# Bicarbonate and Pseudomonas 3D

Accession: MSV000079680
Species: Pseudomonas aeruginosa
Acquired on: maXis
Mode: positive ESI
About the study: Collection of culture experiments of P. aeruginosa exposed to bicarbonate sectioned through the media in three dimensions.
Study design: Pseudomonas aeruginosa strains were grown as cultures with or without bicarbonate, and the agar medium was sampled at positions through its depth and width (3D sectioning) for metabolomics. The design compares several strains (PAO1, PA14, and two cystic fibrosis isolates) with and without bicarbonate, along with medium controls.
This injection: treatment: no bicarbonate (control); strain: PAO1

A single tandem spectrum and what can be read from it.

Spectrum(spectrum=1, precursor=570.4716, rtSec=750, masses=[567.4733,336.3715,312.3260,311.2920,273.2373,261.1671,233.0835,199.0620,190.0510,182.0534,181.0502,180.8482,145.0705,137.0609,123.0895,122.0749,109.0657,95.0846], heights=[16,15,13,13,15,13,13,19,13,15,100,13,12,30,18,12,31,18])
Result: Fragment formulas: 312.3260 C20H42NO+, 311.2920 C20H39O2+, 261.1671 C13H25O5+, 181.0502 C9H9O4+, 109.0657 C7H9O+, 95.0846 C7H11+. Ion formula probably C33H64NO6+.
